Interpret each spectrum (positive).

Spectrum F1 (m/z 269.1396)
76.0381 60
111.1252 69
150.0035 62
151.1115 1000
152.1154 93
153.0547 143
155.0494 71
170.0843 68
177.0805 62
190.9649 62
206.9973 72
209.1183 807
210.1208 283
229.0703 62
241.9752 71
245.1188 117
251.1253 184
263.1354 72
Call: Ion formula probably C14H21O5+. This ion alone may not settle the call. RT = 368 s

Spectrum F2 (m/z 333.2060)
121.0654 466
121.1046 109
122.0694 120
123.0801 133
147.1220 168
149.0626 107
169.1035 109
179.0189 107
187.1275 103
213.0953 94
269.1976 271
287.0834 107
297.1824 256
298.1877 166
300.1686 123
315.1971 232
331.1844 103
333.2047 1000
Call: Losses from the precursor: H2O to 315.1971. Fragments with one fitting formula: 121.0654 C8H9O+. No confident formula. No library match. RT = 368 s

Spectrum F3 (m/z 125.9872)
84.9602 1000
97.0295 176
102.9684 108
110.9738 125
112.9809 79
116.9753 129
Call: Reads as inorganic or metal-containing ion. Estimated probability 0.80. RT = 373 s

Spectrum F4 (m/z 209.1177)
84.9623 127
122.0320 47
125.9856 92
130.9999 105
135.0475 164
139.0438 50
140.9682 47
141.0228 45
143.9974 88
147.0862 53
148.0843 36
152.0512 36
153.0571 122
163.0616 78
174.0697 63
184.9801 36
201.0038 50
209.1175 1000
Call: The ion is C12H17O3+. A better scan would help confirm this. RT = 367 s

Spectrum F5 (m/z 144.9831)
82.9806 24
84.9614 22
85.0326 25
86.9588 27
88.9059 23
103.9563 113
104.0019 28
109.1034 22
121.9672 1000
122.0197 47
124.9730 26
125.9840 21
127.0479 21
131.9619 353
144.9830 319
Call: Reads as chromium adduct ion (CrC2H7NO3+). A better scan would help confirm this. Estimated probability 0.84. RT = 365 s

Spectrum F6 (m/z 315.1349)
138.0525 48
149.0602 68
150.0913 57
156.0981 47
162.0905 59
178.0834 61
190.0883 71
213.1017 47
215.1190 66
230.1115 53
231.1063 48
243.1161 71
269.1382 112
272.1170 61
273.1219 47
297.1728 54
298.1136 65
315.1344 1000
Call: Ion formula probably C17H19N2O4+. A better scan would help confirm this. RT = 365 s

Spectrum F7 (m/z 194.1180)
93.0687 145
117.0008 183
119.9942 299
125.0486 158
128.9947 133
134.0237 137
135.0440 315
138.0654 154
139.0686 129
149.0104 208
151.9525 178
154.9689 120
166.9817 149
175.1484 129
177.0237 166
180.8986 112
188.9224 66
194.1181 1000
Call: Ion formula probably C11H16NO2+. Some main peaks are unassigned, so the spectrum may be mixed. RT = 361 s

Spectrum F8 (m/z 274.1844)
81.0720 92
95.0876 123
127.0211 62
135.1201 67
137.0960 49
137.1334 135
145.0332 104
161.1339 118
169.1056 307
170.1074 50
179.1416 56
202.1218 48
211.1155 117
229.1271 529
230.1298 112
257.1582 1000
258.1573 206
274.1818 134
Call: Ion formula probably C14H28NO2S+. Estimated probability 0.61. RT = 363 s.
Peaks:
- 127.0211 C6H7OS+
- 137.0960 C9H13O+
- 137.1334 C10H17+
- 145.0332 C6H9O2S+
- 161.1339 C12H17+
- 169.1056 C10H17S+
- 211.1155 C12H19OS+
- 229.1271 C12H21O2S+
- 257.1582 C14H25O2S+

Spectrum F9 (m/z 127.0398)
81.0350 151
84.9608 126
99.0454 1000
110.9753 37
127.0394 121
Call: Losses from the precursor: CO to 99.0454, CH2O2 to 81.0350. Fragments with one fitting formula: 99.0454 C5H7O2+. No confident formula. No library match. RT = 356 s

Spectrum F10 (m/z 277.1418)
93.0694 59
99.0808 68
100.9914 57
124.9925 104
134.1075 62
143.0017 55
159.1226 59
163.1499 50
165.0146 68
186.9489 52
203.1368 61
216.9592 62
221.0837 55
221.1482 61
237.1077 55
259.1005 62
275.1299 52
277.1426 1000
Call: Ion formula probably C14H22NaO4+. This ion alone may not settle the call. RT = 378 s

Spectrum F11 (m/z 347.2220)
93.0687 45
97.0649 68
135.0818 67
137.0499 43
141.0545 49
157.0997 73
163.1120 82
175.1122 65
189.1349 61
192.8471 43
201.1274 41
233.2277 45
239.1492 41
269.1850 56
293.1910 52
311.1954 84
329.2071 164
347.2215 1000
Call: Losses from the precursor: 3 H2O to 293.1910. Fragments with one fitting formula: 135.0818 C9H11O+. No confident formula. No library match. RT = 354 s

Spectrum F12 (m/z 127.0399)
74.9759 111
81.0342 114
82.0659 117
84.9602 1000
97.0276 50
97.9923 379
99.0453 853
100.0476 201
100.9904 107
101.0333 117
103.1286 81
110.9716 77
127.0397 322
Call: Ion formula probably C6H7O3+. Some main peaks are unassigned, so the spectrum may be mixed. RT = 358 s

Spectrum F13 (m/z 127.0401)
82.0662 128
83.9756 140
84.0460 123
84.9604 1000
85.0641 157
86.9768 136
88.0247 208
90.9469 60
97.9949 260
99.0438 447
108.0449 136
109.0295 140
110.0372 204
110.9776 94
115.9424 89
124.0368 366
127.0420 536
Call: Losses from the precursor: H2O to 109.0295. Fragments with one fitting formula: 109.0295 C6H5O2+. No confident formula. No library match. RT = 360 s

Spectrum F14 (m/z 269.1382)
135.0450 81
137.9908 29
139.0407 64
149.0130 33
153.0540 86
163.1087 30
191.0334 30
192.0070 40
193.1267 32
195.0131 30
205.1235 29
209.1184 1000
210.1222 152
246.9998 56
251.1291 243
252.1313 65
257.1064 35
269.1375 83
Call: Ion formula probably C14H21O5+. This ion alone may not settle the call. Estimated probability 0.81. RT = 367 s.
Peaks:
- 135.0450 C8H7O2+
- 139.0407 C7H7O3+
- 209.1184 C12H17O3+
- 251.1291 C14H19O4+
- 269.1375 precursor

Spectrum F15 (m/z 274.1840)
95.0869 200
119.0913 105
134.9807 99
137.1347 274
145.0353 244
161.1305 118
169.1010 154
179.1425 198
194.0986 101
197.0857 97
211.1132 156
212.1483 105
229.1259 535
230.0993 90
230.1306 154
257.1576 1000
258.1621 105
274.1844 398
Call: Ion formula probably C14H28NO2S+. Estimated probability 0.56. RT = 364 s.
Peaks:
- 95.0869 C7H11+
- 212.1483 C12H22NS+
- 229.1259 C12H21O2S+
- 257.1576 C14H25O2S+
- 274.1844 precursor

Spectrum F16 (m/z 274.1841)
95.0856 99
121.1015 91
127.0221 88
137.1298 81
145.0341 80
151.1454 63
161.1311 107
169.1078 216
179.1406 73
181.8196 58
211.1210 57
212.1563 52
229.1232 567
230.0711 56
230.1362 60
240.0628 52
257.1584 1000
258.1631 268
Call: Ion formula probably C14H28NO2S+. A better scan would help confirm this. RT = 362 s

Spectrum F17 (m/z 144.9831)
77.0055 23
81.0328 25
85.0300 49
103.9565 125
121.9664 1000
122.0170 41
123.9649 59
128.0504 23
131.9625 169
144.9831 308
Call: Reads as inorganic or metal-containing ion. Estimated probability 0.80. RT = 362 s

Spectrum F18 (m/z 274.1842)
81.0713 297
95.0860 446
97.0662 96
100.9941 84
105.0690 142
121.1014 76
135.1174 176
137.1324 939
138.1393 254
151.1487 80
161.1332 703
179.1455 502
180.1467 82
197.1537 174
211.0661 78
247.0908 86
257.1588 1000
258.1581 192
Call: Ion formula probably C14H28NO2S+. A better scan would help confirm this. Estimated probability 0.75. RT = 370 s.
Peaks:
- 81.0713 C6H9+
- 95.0860 C7H11+
- 97.0662 C6H9O+
- 121.1014 C9H13+
- 135.1174 C10H15+
- 137.1324 C10H17+
- 151.1487 C11H19+
- 161.1332 C12H17+
- 197.1537 C12H21O2+
- 257.1588 C14H25O2S+

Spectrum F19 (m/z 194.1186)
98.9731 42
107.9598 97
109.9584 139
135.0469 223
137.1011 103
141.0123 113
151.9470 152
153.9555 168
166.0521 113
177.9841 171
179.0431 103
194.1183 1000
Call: Reads as inorganic or metal-containing ion. A better scan would help confirm this. Estimated probability 0.78. RT = 354 s

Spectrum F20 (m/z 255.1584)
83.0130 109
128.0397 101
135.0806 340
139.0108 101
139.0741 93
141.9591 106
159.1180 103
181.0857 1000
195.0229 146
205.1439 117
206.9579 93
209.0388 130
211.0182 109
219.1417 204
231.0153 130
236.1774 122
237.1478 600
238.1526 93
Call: Fragments with one fitting formula: 83.0130 C4H3O2+. No confident formula. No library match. RT = 358 s

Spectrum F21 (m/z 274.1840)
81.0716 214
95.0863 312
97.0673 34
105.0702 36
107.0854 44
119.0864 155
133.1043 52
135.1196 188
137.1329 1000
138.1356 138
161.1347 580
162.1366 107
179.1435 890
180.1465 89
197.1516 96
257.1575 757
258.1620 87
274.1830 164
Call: Ion formula probably C14H28NO2S+. Estimated probability 0.70. RT = 368 s.
Peaks:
- 95.0863 C7H11+
- 107.0854 C8H11+
- 119.0864 C9H11+
- 133.1043 C7H17S+
- 137.1329 C10H17+
- 179.1435 C12H19O+
- 257.1575 C14H25O2S+
- 274.1830 precursor

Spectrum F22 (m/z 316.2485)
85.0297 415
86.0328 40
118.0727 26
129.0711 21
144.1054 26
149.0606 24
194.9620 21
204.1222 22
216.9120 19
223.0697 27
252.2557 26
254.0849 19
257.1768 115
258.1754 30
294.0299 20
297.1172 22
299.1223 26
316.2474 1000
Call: Losses from the precursor: C3H9N to 257.1768. No confident formula. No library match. RT = 379 s

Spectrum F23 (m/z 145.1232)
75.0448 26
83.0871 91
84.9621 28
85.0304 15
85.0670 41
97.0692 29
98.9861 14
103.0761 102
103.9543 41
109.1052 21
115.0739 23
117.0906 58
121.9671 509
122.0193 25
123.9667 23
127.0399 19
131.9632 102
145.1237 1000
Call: Losses from the precursor: C3H6 to 103.0761. Fragments with one fitting formula: 103.0761 C5H11O2+, 75.0448 C3H7O2+. No confident formula. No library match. RT = 375 s

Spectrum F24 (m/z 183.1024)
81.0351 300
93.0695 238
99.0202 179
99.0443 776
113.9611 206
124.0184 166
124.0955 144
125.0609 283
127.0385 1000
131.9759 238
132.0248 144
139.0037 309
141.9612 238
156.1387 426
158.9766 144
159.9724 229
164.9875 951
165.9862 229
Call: The ion is C10H15O3+. A better scan would help confirm this. RT = 357 s

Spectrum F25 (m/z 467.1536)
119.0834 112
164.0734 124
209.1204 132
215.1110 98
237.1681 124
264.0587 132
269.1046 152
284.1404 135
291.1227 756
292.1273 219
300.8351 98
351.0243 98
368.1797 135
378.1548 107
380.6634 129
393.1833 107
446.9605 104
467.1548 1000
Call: Ion formula probably C20H28NaO11+. A better scan would help confirm this. RT = 368 s

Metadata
Organism: Mus musculus
Instrument: maXis 4G
Preparation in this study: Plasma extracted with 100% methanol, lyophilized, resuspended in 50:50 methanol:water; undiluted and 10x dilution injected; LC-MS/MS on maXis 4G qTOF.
Sample: material: peripheral blood plasma; setting: germ-free; dose: undiluted; extract: methanol
Title: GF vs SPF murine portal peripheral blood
